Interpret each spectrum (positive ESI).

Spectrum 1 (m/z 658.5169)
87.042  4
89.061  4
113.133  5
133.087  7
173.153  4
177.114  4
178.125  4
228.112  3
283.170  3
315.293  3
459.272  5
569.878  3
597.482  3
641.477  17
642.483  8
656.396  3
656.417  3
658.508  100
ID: Ion formula probably C33H72NO11+. This scan alone may not settle the call. (p = 0.61). RT = 7.0 min.
Assigned peaks: 658.508 C33H72NO11+ (precursor); 641.477 C33H69O11+; 283.170 C19H23O2+; 173.153 C10H21O2+; 133.087 C6H13O3+; 113.133 C8H17+; 89.061 C4H9O2+

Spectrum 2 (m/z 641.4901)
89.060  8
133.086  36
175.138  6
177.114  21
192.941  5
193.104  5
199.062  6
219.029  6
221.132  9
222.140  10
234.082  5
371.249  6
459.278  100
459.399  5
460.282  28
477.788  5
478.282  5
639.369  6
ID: Ion formula probably C33H69O11+. Another ion of the same compound would help confirm this. (p = 0.65). RT = 6.9 min.
Assigned peaks: 459.399 C27H55O5+; 459.278 C20H43O11+; 221.132 C17H17+; 199.062 C9H11O5+; 177.114 C8H17O4+; 133.086 C6H13O3+; 89.060 C4H9O2+

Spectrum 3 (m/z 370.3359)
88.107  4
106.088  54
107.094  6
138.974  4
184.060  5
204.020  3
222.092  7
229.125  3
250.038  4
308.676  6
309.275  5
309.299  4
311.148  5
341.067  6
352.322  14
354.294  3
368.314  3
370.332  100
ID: A weak lead: FA 18:1 amide of diethanolamine, C22H43NO3, [M+H]+. This scan alone may not settle the call. (p = 0.66). RT = 6.8 min.
Assigned peaks: 370.332 C22H44NO3+ (precursor); 352.322 C22H42NO2+; 309.275 C20H37O2+; 106.088 C4H12NO2+

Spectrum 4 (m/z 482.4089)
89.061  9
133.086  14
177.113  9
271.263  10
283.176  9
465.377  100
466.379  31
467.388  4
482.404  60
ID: Likely formula C25H52O7 ([M+NH4]+, ion C25H56NO7+). Likely class: Organooxygen compounds. (p = 0.89). RT = 7.0 min.
Assigned peaks: 482.404 C25H56NO7+ (precursor); 465.377 C25H53O7+; 283.176 C12H27O7+
Candidates for C25H52O7 [M+NH4]+, with the chance of each: CCCCCCCCCCCCCOCCOCCOCCOCCOCCOCCO, p=33%; CC(C)CCCCCCCCCCOCCOCCOCCOCCOCCOCCO, p=15%; something else, p=52%

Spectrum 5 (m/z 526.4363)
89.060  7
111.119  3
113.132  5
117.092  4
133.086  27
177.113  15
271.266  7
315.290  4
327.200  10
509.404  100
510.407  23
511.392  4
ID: Likely formula C27H56O8 ([M+NH4]+, ion C27H60NO8+). Likely class: Organooxygen compounds. (p = 0.89). RT = 7.0 min.
Assigned peaks: 509.404 C27H57O8+; 327.200 C14H31O8+; 271.266 C17H35O2+; 113.132 C8H17+
Candidates for C27H56O8 [M+NH4]+, with the chance of each: CCCCCCCCCCCCCOCCOCCOCCOCCOCCOCCOCCO, p=23%; CC(C)CCCCCCCCCCOCCOCCOCCOCCOCCOCCOCCO, p=16%; something else, p=61%

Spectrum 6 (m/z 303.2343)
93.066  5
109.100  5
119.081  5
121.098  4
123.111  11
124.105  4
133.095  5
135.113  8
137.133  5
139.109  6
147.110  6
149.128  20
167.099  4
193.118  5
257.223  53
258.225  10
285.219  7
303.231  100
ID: The ion is C20H31O2+. RT = 7.0 min

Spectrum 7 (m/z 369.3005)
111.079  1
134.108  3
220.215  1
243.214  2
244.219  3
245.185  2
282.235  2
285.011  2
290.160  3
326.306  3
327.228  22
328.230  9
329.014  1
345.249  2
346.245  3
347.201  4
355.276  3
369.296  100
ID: Ion formula probably C20H42NaO4+. Another ion of the same compound would help confirm this. RT = 7.5 min

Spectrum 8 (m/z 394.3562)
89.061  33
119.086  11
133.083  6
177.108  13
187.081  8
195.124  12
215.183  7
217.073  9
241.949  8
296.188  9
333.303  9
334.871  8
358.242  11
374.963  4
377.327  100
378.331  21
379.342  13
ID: Likely formula C21H44O5 ([M+NH4]+, ion C21H48NO5+). Likely class: Organooxygen compounds. This scan alone may not settle the call. (p = 0.88). RT = 7.1 min.
Assigned peaks: 377.327 C21H45O5+; 333.303 C19H41O4+; 195.124 C8H19O5+; 119.086 C9H11+
Candidates for C21H44O5 [M+NH4]+, with the chance of each: 2-[2-[2-(2-tridecoxyethoxy)ethoxy]ethoxy]ethanol, CCCCCCCCCCCCCOCCOCCOCCOCCO, p=19%; 2-[2-[2-[2-(11-methyldodecoxy)ethoxy]ethoxy]ethoxy]ethanol, CC(C)CCCCCCCCCCOCCOCCOCCOCCO, p=8%; CCCCCCCCCC(C)CCOCCOCCOCCOCCO (in silico), p=3%; something else, p=70%

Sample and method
Sample origin: Homo sapiens
MS platform: maXis
Preparation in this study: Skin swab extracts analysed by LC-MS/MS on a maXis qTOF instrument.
Material: skin swab extract
Project: skin swabs
